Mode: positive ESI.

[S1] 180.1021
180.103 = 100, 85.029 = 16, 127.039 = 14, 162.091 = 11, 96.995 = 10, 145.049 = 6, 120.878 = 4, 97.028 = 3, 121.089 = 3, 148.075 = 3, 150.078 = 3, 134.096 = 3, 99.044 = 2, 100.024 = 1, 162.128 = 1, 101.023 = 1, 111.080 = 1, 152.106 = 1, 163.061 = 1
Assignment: Neutral losses: H2O to 162.091, CH4O to 148.075, CH2O2 to 134.096. Fragments with one fitting formula: 134.096 C9H12N+, 97.028 C5H5O2+, 85.029 C4H5O2+. Observed at 40 s.

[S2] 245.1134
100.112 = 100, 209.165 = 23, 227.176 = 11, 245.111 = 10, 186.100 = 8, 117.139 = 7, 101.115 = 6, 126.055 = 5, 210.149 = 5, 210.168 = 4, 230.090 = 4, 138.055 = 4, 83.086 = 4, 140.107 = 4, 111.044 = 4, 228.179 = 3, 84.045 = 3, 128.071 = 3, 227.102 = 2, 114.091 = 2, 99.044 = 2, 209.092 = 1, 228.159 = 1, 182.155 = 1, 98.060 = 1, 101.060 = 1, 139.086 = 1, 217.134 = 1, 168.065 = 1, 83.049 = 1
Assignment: Likely Palythine, COC1=C(NCC(=O)O)CC(O)(CO)CC1=N (C10H16N2O5, [M+H]+). Confidence 0.71. Observed at 40 s.
Candidates for C10H16N2O5 [M+H]+, with the chance of each: Palythine, COC1=C(NCC(=O)O)CC(O)(CO)CC1=N, p=0.71; none of these, p=0.29
Annotated peaks: m/z 100.112 C6H14N+ (C4H3NO5 lost); m/z 126.055 C6H8NO2+ (C4H9NO3 lost); m/z 245.111 C10H17N2O5+ (precursor)

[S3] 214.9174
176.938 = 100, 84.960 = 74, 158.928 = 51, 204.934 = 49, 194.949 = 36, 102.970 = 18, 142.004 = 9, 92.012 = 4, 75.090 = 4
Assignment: Likely inorganic or metal-containing ion. Confidence 0.80. Observed at 35 s.

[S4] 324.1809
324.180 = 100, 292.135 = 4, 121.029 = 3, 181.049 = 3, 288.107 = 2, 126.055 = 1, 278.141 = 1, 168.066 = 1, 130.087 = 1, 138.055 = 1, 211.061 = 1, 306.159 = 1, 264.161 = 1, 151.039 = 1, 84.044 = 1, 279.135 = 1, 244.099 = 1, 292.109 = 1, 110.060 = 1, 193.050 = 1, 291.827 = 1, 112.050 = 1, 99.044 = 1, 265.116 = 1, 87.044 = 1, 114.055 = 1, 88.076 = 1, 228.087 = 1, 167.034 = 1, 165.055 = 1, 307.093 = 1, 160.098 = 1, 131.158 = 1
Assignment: Best ion formula, uncertain: C17H26NO5+. Confidence 0.59. Observed at 42 s.
Annotated peaks: m/z 84.044 C4H6NO+; m/z 87.044 C4H7O2+; m/z 88.076 C4H10NO+; m/z 99.044 C5H7O2+; m/z 110.060 C6H8NO+; m/z 114.055 C5H8NO2+; m/z 121.029 C7H5O2+; m/z 126.055 C6H8NO2+ (C11H18O3 lost); m/z 130.087 C6H12NO2+ (C11H14O3 lost); m/z 138.055 C7H8NO2+ (C10H18O3 lost); m/z 151.039 C8H7O3+ (C9H19NO2 lost); m/z 160.098 C7H14NO3+ (C10H12O2 lost); m/z 165.055 C9H9O3+ (C8H17NO2 lost); m/z 167.034 C8H7O4+ (C9H19NO lost); m/z 168.066 C8H10NO3+ (C9H16O2 lost); m/z 181.049 C9H9O4+ (C8H17NO lost); m/z 193.050 C10H9O4+ (C7H17NO lost); m/z 211.061 C10H11O5+ (C7H15N lost); m/z 228.087 C10H14NO5+ (C7H12 lost); m/z 324.180 C17H26NO5+ (precursor)

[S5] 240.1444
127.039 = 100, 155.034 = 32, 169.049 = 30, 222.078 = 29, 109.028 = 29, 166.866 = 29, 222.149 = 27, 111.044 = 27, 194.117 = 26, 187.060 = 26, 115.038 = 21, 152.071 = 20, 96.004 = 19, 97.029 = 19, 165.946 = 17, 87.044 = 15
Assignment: No confident match or formula. Observed at 45 s.

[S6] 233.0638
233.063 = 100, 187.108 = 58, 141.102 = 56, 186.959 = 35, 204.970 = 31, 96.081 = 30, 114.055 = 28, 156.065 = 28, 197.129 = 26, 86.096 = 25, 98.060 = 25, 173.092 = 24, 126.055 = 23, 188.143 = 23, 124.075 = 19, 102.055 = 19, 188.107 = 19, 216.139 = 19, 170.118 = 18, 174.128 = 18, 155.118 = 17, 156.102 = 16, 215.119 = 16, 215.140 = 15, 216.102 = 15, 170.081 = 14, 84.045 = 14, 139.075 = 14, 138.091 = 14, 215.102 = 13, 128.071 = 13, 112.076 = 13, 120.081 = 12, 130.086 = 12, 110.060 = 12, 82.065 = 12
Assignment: Fragments with one fitting formula: 128.071 C6H10NO2+, 126.055 C6H8NO2+, 114.055 C5H8NO2+, 112.076 C6H10NO+, 110.060 C6H8NO+, 102.055 C4H8NO2+, 98.060 C5H8NO+, 84.045 C4H6NO+, 82.065 C5H8N+. Often a marker: 84.045 (glutamate or glutamine fragment); isomers are possible. Observed at 39 s.

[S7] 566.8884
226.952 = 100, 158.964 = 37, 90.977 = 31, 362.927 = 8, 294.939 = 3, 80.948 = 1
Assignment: Likely inorganic or metal-containing ion. Confidence 0.80. Observed at 36 s.

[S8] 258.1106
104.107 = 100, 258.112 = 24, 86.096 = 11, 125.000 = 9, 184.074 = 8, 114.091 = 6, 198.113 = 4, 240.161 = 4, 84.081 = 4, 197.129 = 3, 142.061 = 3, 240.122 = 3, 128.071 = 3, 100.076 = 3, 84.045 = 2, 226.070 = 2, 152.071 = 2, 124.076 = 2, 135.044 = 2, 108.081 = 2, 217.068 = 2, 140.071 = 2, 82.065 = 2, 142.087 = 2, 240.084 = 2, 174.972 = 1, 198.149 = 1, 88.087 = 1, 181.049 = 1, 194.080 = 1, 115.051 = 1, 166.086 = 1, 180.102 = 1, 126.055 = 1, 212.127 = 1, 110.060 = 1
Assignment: Fragments with one fitting formula: 114.091 C6H12NO+, 104.107 C5H14NO+, 86.096 C5H12N+. Often a marker: 104.107 (choline); isomers are possible. Ranked ion formulas (unconfirmed): C8H21NO6P+ (score 0.20, explains 74%). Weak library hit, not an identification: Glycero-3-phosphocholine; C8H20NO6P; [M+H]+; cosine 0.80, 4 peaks. Observed at 39 s.

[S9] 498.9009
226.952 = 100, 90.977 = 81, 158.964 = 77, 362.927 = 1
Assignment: Reads as salt cluster ion (C7H3O10F6Na6+). Confidence 0.96. Observed at 35 s.

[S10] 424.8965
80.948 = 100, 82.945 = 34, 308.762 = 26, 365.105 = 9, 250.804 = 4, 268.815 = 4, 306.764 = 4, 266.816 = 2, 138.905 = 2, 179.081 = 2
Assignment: Likely inorganic or metal-containing ion. Confidence 0.80. Observed at 37 s.

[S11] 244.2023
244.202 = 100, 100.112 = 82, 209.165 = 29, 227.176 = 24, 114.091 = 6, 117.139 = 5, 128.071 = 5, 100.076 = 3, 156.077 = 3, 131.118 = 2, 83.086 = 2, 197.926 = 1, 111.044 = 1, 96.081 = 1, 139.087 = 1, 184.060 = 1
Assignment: [M+H]+ of C12H25N3O2; best candidate, uncertain: N'-(6-aminohexyl)hexanediamide, NCCCCCCNC(=O)CCCCC(N)=O. Confidence 0.52. Observed at 40 s.
Candidates for C12H25N3O2 [M+H]+, with the chance of each: N'-(6-aminohexyl)hexanediamide, NCCCCCCNC(=O)CCCCC(N)=O, p=0.52; none of these, p=0.48
Annotated peaks: m/z 100.112 C6H14N+ (C6H12N2O2 lost); m/z 114.091 C6H12NO+ (C6H14N2O lost); m/z 117.139 C6H17N2+ (C6H9NO2 lost); m/z 128.071 C6H10NO2+ (C6H16N2 lost); m/z 209.165 C12H21N2O+ (H2O + NH3 lost); m/z 227.176 C12H23N2O2+ (NH3 lost); m/z 244.202 C12H26N3O2+ (precursor)

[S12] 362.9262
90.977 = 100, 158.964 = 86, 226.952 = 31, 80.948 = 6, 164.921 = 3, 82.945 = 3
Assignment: Reads as salt cluster ion (C5H5O10Na6+). Confidence 0.94. Observed at 36 s.

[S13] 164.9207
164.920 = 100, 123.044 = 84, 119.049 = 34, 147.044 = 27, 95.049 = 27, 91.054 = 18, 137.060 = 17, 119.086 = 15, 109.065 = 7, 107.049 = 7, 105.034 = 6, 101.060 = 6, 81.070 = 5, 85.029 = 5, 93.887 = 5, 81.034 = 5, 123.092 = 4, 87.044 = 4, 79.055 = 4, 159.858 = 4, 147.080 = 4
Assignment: Unassigned. Observed at 38 s.

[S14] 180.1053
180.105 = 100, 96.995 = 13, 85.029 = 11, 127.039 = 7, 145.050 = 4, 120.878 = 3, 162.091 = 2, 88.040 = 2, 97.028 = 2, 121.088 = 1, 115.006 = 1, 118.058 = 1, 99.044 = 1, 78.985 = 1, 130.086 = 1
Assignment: Not annotated. Observed at 38 s.

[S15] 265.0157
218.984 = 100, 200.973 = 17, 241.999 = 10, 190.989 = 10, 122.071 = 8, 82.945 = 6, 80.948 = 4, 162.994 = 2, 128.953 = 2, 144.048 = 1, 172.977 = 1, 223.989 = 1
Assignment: Likely metal adduct ion. Confidence 0.66. Observed at 34 s.

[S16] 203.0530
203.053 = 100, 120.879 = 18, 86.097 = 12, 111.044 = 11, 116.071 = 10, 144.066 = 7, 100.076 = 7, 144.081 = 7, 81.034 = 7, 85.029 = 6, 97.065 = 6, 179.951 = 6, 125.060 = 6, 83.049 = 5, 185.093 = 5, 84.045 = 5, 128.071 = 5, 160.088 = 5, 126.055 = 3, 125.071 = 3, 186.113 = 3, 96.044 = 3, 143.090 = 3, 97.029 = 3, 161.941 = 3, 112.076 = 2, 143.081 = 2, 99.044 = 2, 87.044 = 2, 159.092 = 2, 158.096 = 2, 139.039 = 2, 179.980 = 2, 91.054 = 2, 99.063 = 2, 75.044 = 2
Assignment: Fragments with one fitting formula: 139.039 C7H7O3+, 126.055 C6H8NO2+, 97.065 C6H9O+, 96.044 C5H6NO+, 91.054 C7H7+, 87.044 C4H7O2+, 84.045 C4H6NO+, 75.044 C3H7O2+. Often a marker: 84.045 (glutamate or glutamine fragment); isomers are possible. Observed at 38 s.

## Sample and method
Source given for the study: environmental samples
MS platform: Q Exactive
Study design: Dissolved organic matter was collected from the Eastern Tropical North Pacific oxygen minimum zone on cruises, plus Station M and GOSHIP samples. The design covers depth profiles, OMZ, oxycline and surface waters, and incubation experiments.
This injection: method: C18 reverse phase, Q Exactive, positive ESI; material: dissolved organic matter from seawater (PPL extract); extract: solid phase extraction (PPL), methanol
Project: Lab ETNP 2017 and 2018
Accession: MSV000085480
